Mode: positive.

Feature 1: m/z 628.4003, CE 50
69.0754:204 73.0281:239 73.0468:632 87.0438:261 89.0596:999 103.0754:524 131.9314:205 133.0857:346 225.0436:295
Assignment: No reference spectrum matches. No formula scored well. Low-mass fragments fit 133.0857 C6H13O3+, 103.0754 C5H11O2+, 89.0596 C4H9O2+, 87.0438 C4H7O2+, 73.0281 C3H5O2+. Commonly read as 133.0857 (polyethylene glycol unit), 89.0596 (polyethylene glycol unit), though other structures fit. RT = 48 s

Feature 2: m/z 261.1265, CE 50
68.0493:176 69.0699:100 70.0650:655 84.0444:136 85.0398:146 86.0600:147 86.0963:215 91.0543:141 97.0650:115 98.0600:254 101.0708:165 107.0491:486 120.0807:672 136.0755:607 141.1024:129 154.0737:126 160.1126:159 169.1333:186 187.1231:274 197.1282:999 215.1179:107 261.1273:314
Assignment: Tentative composition C11H21N2O3S+. The call may need more than this one scan. The spectrum may be mixed. RT = 56 s.
Fragment ions: m/z 68.0493 C4H6N+; m/z 69.0699 C5H9+; m/z 70.0650 C4H8N+; m/z 84.0444 C4H6NO+; m/z 85.0398 C3H5N2O+; m/z 86.0600 C4H8NO+; m/z 86.0963 C5H12N+; m/z 91.0543 C7H7+; m/z 97.0650 C6H9O+; m/z 98.0600 C5H8NO+; m/z 101.0708 C4H9N2O+; m/z 107.0491 C7H7O+; m/z 120.0807 C8H10N+; m/z 136.0755 C8H10NO+; m/z 141.1024 C7H13N2O+; m/z 154.0737 C7H10N2O2+•; m/z 160.1126 C11H14N+; m/z 169.1333 C9H17N2O+; m/z 197.1282 C10H17N2O2+; m/z 261.1273 precursor

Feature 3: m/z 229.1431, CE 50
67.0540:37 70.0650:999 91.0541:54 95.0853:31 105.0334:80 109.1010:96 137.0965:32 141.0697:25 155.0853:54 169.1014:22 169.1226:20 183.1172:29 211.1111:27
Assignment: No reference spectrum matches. No formula scored well. Low-mass fragments fit 109.1010 C8H13+, 70.0650 C4H8N+. Commonly read as 70.0650 (proline immonium), though other structures fit. The spectrum may be mixed. RT = 46 s

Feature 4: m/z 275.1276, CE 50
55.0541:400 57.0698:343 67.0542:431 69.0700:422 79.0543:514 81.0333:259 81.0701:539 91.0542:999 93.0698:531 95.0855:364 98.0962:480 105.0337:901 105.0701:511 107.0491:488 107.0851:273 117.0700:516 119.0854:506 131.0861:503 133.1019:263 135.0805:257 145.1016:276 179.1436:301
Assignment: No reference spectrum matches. No formula scored well. Low-mass fragments fit 135.0805 C9H11O+, 119.0854 C9H11+, 117.0700 C9H9+, 107.0851 C8H11+, 107.0491 C7H7O+, 105.0701 C8H9+, 98.0962 C6H12N+, 95.0855 C7H11+, 93.0698 C7H9+, 91.0542 C7H7+, 81.0701 C6H9+, 81.0333 C5H5O+, 79.0543 C6H7+, 69.0700 C5H9+, 67.0542 C5H7+, 57.0698 C4H9+, 55.0541 C4H7+. Commonly read as 91.0542 (benzyl or tropylium), though other structures fit. RT = 49 s

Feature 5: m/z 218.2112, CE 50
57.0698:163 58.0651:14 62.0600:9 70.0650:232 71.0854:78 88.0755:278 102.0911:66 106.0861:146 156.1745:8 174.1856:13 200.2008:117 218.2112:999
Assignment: Tentatively 2-[2-hydroxyethyl(octyl)amino]ethanol, CCCCCCCCN(CCO)CCO (C12H27NO2, [M+H]+). Class: Organonitrogen compounds. RT = 51 s.
Fragment ions: m/z 57.0698 C4H9+; m/z 58.0651 C3H8N+; m/z 70.0650 C4H8N+; m/z 71.0854 C5H11+; m/z 88.0755 C4H10NO+; m/z 102.0911 C5H12NO+; m/z 106.0861 C4H12NO2+; m/z 174.1856 C10H24NO+; m/z 200.2008 C12H26NO+; m/z 218.2112 precursor
Ranked candidates: 0.60 2-[2-hydroxyethyl(octyl)amino]ethanol, CCCCCCCCN(CCO)CCO as [M+H]+; 0.07 Dodecanoic acid, CCCCCCCCCCCC(=O)O as [M+NH4]+; 0.33 none of these

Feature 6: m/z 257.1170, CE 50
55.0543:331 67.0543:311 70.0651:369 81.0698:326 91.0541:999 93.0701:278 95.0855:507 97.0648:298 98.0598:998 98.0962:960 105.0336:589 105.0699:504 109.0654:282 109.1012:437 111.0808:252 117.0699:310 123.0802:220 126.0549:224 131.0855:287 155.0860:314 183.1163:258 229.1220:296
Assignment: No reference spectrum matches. No formula scored well. Low-mass fragments fit 131.0855 C10H11+, 123.0802 C8H11O+, 117.0699 C9H9+, 109.1012 C8H13+, 105.0699 C8H9+, 98.0962 C6H12N+, 98.0598 C5H8NO+, 97.0648 C6H9O+, 95.0855 C7H11+, 93.0701 C7H9+, 91.0541 C7H7+, 81.0698 C6H9+, 70.0651 C4H8N+, 67.0543 C5H7+, 55.0543 C4H7+. Commonly read as 91.0541 (benzyl or tropylium), 70.0651 (proline immonium), though other structures fit. The spectrum may be mixed. RT = 46 s

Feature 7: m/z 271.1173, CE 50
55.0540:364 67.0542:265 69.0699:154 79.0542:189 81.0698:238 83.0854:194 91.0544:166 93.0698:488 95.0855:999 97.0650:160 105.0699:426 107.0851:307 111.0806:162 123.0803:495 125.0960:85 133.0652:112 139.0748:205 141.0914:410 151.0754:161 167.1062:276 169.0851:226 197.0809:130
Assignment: C13H19O6+; most likely C13H18O6 as [M+H]+. No structure assigned. RT = 46 s.
Fragment ions: m/z 55.0540 C4H7+; m/z 67.0542 C5H7+; m/z 69.0699 C5H9+; m/z 79.0542 C6H7+; m/z 81.0698 C6H9+; m/z 83.0854 C6H11+; m/z 91.0544 C7H7+; m/z 93.0698 C7H9+; m/z 95.0855 C7H11+; m/z 97.0650 C6H9O+; m/z 105.0699 C8H9+; m/z 107.0851 C8H11+; m/z 111.0806 C7H11O+; m/z 123.0803 C8H11O+; m/z 125.0960 C8H13O+; m/z 133.0652 C9H9O+; m/z 139.0748 C8H11O2+; m/z 141.0914 C8H13O2+; m/z 151.0754 C9H11O2+; m/z 167.1062 C10H15O2+; m/z 169.0851 C9H13O3+; m/z 197.0809 C10H13O4+

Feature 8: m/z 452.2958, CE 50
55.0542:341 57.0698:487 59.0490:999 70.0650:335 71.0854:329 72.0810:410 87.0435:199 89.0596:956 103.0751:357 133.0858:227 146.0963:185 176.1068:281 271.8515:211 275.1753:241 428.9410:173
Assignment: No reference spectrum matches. Formula candidates: C20H42N3O8+ (85% of fragment height). Low-mass fragments fit 146.0963 C10H12N+, 133.0858 C6H13O3+, 103.0751 C5H11O2+, 89.0596 C4H9O2+, 87.0435 C4H7O2+, 72.0810 C4H10N+, 71.0854 C5H11+, 70.0650 C4H8N+, 59.0490 C3H7O+, 57.0698 C4H9+, 55.0542 C4H7+. Commonly read as 133.0858 (polyethylene glycol unit), 89.0596 (polyethylene glycol unit), 70.0650 (proline immonium), though other structures fit. RT = 49 s

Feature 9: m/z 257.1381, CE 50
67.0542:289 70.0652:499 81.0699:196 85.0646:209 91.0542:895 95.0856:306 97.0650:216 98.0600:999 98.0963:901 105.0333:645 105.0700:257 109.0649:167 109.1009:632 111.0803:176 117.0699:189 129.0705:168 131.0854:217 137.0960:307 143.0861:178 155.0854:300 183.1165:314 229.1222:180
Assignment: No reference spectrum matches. No formula scored well. Mass differences fit C6H10O4 to 111.0803, C6H10O5 to 95.0856. Low-mass fragments fit 137.0960 C9H13O+, 111.0803 C7H11O+, 109.1009 C8H13+, 109.0649 C7H9O+, 105.0700 C8H9+, 98.0963 C6H12N+, 98.0600 C5H8NO+, 97.0650 C6H9O+, 95.0856 C7H11+, 91.0542 C7H7+, 85.0646 C5H9O+, 81.0699 C6H9+, 70.0652 C4H8N+, 67.0542 C5H7+. Commonly read as 91.0542 (benzyl or tropylium), 70.0652 (proline immonium), though other structures fit. RT = 45 s

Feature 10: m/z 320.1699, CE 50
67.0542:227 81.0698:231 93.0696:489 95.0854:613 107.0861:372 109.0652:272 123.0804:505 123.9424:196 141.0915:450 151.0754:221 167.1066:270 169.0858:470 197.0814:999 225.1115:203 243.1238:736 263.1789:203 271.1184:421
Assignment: Tentative composition C14H26NO7+. RT = 46 s.
Fragment ions: m/z 67.0542 C5H7+; m/z 81.0698 C6H9+; m/z 93.0696 C7H9+; m/z 95.0854 C7H11+; m/z 107.0861 C8H11+; m/z 109.0652 C7H9O+; m/z 123.0804 C8H11O+; m/z 141.0915 C8H13O2+; m/z 151.0754 C9H11O2+; m/z 167.1066 C10H15O2+; m/z 169.0858 C9H13O3+; m/z 225.1115 C12H17O4+

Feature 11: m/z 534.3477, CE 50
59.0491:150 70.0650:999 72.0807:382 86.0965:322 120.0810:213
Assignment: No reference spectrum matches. Formula candidates: C35H49ClNO+ (100% of fragment height). Low-mass fragments fit 120.0810 C8H10N+, 86.0965 C5H12N+, 72.0807 C4H10N+, 70.0650 C4H8N+, 59.0491 C3H7O+. Commonly read as 120.0810 (phenylalanine immonium), 86.0965 (leucine or isoleucine immonium), 70.0650 (proline immonium), though other structures fit. RT = 51 s

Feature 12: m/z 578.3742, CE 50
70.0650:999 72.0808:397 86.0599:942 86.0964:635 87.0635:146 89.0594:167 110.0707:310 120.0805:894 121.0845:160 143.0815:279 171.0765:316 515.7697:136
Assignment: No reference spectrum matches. No formula scored well. Low-mass fragments fit 171.0765 C7H11N2O3+, 143.0815 C6H11N2O2+, 120.0805 C8H10N+, 110.0707 C5H8N3+, 89.0594 C4H9O2+, 86.0964 C5H12N+, 86.0599 C4H8NO+, 72.0808 C4H10N+, 70.0650 C4H8N+. Commonly read as 120.0805 (phenylalanine immonium), 110.0707 (histidine immonium), 89.0594 (polyethylene glycol unit), though other structures fit. RT = 50 s

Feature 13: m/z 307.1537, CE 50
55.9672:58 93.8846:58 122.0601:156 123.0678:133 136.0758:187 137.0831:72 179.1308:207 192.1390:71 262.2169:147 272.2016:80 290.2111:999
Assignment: Ion formula C17H23O5+; adduct and structure open. This scan alone may not settle the call. Much of the strong signal is not assigned to this ion. The spectrum may be mixed. RT = 50 s

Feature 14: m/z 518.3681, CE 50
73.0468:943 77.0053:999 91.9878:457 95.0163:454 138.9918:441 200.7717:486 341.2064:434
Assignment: Ion formula C27H52NO8+; adduct and structure open. This scan alone may not settle the call. Much of the strong signal is not assigned to this ion. RT = 43 s

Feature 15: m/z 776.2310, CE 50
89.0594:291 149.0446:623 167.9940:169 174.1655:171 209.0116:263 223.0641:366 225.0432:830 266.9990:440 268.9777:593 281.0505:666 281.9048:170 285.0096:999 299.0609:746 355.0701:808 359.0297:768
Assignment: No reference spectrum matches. No formula scored well. Low-mass fragments fit 149.0446 C5H9O5+, 89.0594 C4H9O2+. Commonly read as 89.0594 (polyethylene glycol unit), though other structures fit. RT = 43 s

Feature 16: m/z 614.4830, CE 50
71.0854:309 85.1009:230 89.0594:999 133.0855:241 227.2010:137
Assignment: Tentatively CCCCCCCCCCCCCOCCOCCOCCOCCOCCOCCOCCOCCOCCO or a related isomer (C31H64O10, [M+NH4]+). Class: Organooxygen compounds. RT = 45 s.
Fragment ions: m/z 71.0854 C5H11+; m/z 85.1009 C6H13+; m/z 89.0594 C4H9O2+; m/z 133.0855 C6H13O3+; m/z 227.2010 C14H27O2+
Ranked candidates for C31H64O10 [M+NH4]+: 0.37 CCCCCCCCCCCCCOCCOCCOCCOCCOCCOCCOCCOCCOCCO; 0.63 none of these

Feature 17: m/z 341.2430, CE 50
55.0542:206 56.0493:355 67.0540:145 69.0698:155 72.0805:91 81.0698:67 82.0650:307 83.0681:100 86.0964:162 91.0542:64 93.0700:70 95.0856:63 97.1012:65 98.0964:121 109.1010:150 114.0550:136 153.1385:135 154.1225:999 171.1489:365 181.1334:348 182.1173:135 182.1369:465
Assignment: C18H33N2O4+; most likely C18H32N2O4 as [M+H]+. No structure assigned. The spectrum may be mixed. RT = 49 s.
Fragment ions: m/z 55.0542 C4H7+; m/z 56.0493 C3H6N+; m/z 67.0540 C5H7+; m/z 69.0698 C5H9+; m/z 72.0805 C4H10N+; m/z 81.0698 C6H9+; m/z 82.0650 C5H8N+; m/z 86.0964 C5H12N+; m/z 91.0542 C7H7+; m/z 93.0700 C7H9+; m/z 95.0856 C7H11+; m/z 97.1012 C7H13+; m/z 98.0964 C6H12N+; m/z 109.1010 C8H13+; m/z 114.0550 C5H8NO2+; m/z 153.1385 C9H17N2+; m/z 154.1225 C9H16NO+; m/z 171.1489 C9H19N2O+; m/z 181.1334 C10H17N2O+; m/z 182.1173 C10H16NO2+

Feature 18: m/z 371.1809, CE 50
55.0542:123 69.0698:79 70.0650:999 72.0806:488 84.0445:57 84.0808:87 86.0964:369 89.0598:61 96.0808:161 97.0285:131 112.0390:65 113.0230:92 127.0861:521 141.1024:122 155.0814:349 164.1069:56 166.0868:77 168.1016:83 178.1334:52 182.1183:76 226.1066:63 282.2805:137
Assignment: Tentative composition C17H27N2O7+. RT = 53 s.
Fragment ions: m/z 55.0542 C4H7+; m/z 69.0698 C5H9+; m/z 70.0650 C4H8N+; m/z 72.0806 C4H10N+; m/z 84.0445 C4H6NO+; m/z 84.0808 C5H10N+; m/z 86.0964 C5H12N+; m/z 89.0598 C4H9O2+; m/z 96.0808 C6H10N+; m/z 97.0285 C5H5O2+; m/z 112.0390 C5H6NO2+; m/z 113.0230 C5H5O3+; m/z 127.0861 C6H11N2O+; m/z 141.1024 C7H13N2O+; m/z 155.0814 C7H11N2O2+; m/z 164.1069 C10H14NO+; m/z 166.0868 C9H12NO2+; m/z 168.1016 C9H14NO2+; m/z 182.1183 C10H16NO2+; m/z 226.1066 C11H16NO4+

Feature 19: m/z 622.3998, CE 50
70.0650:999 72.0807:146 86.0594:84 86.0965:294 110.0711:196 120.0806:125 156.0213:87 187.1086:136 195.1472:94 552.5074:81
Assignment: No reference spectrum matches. No formula scored well. Low-mass fragments fit 120.0806 C8H10N+, 110.0711 C5H8N3+, 86.0965 C5H12N+, 72.0807 C4H10N+, 70.0650 C4H8N+. Commonly read as 110.0711 (histidine immonium), 86.0965 (leucine or isoleucine immonium), 70.0650 (proline immonium), though other structures fit. RT = 50 s

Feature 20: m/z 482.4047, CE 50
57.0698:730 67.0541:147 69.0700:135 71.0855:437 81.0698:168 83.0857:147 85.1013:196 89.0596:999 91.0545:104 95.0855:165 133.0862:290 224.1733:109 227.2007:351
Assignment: C25H56NO7+; most likely C25H52O7 as [M+NH4]+. No structure assigned. Class: Organooxygen compounds. RT = 44 s.
Fragment ions: m/z 57.0698 C4H9+; m/z 67.0541 C5H7+; m/z 69.0700 C5H9+; m/z 71.0855 C5H11+; m/z 81.0698 C6H9+; m/z 83.0857 C6H11+; m/z 85.1013 C6H13+; m/z 91.0545 C7H7+; m/z 95.0855 C7H11+; m/z 227.2007 C14H27O2+
Ranked candidates for C25H52O7 [M+NH4]+: 0.30 CCCCCCCCCCCCCOCCOCCOCCOCCOCCOCCO; 0.11 CC(C)CCCCCCCCCCOCCOCCOCCOCCOCCOCCO; 0.59 none of these

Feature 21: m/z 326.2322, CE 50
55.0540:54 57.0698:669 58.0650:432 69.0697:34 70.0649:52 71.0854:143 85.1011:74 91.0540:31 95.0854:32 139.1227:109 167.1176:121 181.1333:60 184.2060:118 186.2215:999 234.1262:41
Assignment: Tentative composition C18H32NO4+. The spectrum may be mixed. RT = 49 s.
Fragment ions: m/z 55.0540 C4H7+; m/z 57.0698 C4H9+; m/z 58.0650 C3H8N+; m/z 70.0649 C4H8N+; m/z 71.0854 C5H11+; m/z 85.1011 C6H13+; m/z 184.2060 C12H26N+; m/z 186.2215 C12H28N+

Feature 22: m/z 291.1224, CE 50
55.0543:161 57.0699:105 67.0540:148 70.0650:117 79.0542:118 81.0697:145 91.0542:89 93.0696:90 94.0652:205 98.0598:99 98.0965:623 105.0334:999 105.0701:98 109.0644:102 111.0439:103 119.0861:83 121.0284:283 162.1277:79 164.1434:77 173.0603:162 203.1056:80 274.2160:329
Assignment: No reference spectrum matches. No formula scored well. Low-mass fragments fit 111.0439 C6H7O2+, 109.0644 C7H9O+, 105.0701 C8H9+, 98.0965 C6H12N+, 98.0598 C5H8NO+, 94.0652 C6H8N+, 93.0696 C7H9+, 91.0542 C7H7+, 81.0697 C6H9+, 79.0542 C6H7+, 70.0650 C4H8N+, 67.0540 C5H7+, 57.0699 C4H9+, 55.0543 C4H7+. The spectrum may be mixed. RT = 47 s

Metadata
Sample origin: Escherichia coli
Mass spectrometer: Thermo Orbitrap Exploris 240
Time: 0 h
Treatment: untreated growth control
Material: culture supernatant
Strain: clinical isolate
Study: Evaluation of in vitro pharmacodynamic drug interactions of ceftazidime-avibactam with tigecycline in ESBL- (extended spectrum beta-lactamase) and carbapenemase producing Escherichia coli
